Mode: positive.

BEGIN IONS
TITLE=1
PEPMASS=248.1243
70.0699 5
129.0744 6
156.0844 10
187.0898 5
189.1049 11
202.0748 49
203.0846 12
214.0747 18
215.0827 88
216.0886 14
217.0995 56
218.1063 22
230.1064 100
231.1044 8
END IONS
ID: Reads as metal adduct ion. (p = 0.51). Eluted at 2.5 min.

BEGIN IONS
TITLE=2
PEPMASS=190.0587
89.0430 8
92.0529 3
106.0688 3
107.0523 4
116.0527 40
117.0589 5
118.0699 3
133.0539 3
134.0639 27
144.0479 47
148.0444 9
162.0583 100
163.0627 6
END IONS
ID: Probably not a sample metabolite as such: aluminium adduct ion, AlC10H11O2+. (p = 0.58). Eluted at 2.6 min.

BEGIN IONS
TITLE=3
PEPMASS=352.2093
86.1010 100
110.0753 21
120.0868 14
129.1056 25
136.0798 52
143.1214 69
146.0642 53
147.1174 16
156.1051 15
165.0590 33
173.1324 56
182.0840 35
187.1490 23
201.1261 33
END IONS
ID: Unknown. Eluted at 2.9 min.

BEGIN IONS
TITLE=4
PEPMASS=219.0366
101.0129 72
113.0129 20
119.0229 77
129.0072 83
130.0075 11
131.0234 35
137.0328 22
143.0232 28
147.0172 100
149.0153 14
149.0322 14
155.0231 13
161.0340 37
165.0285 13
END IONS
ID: Candidate ion formulas, none certain: C5H7N4O6+ (68% of fragment height). Eluted at 0.3 min.

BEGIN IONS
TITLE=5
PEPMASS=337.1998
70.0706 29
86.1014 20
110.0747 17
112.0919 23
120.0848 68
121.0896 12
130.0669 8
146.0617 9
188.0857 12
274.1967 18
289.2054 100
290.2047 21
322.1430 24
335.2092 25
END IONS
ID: Probably not a sample metabolite as such: calcium adduct ion, CaC14H35NO3S+. (p = 0.59). Eluted at 3.1 min.

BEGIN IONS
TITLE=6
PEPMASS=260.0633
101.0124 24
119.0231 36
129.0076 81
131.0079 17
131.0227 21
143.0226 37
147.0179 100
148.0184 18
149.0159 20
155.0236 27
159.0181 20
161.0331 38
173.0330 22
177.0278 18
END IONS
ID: Not annotated. Eluted at 0.3 min.

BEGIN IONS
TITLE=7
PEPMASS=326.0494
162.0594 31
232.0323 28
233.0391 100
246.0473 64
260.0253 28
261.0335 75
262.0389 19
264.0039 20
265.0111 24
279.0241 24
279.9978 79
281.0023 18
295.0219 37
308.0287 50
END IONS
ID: Not annotated. Eluted at 2.7 min.

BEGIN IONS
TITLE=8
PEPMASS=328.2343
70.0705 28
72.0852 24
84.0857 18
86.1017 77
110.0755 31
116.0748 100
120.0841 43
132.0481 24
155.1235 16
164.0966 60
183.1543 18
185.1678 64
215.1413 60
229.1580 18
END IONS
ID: Tentative composition C14H34NO7+. The call may need more than this one scan. Some main peaks are unassigned, so the spectrum may be mixed. Eluted at 3.0 min.

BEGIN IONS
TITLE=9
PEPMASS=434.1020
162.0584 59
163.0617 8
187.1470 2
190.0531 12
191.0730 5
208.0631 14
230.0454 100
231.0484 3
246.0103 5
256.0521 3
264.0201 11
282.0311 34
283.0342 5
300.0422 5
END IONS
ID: Candidate ion formulas, none certain: C19H20N3O7S+ (95% of fragment height). Eluted at 2.7 min.

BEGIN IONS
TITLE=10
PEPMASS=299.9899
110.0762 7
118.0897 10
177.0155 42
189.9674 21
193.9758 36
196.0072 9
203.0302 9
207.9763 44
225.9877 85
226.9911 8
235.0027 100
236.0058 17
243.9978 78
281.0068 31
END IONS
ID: Reads as metal adduct ion. (p = 0.70). Eluted at 4.0 min.

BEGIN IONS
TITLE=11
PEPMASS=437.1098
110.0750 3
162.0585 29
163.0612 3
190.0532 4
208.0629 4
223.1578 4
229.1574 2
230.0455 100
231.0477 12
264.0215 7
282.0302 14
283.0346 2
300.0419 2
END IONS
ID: No annotation. Eluted at 2.7 min.

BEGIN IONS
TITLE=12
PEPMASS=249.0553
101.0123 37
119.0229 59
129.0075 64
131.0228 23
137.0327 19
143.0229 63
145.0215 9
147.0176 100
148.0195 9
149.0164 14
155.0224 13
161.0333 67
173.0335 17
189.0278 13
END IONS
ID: Candidate ion formulas, none certain: C8H13N2O5S+ (96% of fragment height). Eluted at 0.3 min.

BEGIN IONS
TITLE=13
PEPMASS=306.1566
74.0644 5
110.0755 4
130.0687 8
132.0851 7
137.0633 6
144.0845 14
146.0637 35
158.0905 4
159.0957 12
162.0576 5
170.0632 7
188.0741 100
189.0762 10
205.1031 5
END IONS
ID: Candidate ion formulas, none certain: C14H28NO2S2+ (61% of fragment height). Eluted at 2.7 min.

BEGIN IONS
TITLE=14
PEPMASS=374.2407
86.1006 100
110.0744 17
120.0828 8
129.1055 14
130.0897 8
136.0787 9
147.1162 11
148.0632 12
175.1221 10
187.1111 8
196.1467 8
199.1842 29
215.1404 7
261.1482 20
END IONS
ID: Tentative composition C16H32N5O5+. Another ion of the same compound would help confirm this. Some main peaks are unassigned, so the spectrum may be mixed. Eluted at 2.8 min.

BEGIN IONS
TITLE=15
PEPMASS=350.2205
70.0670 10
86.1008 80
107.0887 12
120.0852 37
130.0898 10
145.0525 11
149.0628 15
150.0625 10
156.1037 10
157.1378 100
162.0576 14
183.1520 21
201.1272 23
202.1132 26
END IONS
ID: No annotation. Eluted at 3.5 min.

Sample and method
Sample origin: Mus musculus
MS platform: impact
Material: feces
Health: Chagas disease (infected)
Extract: 50% methanol
Time: day 3 post-infection
Infection phase: post
Method: LC-MS C18 positive ESI, maXis Impact
Latitude and longitude as deposited: 32.84 N, 117.26 W
Treatment: Trypanosoma cruzi infection (CL+Luc)
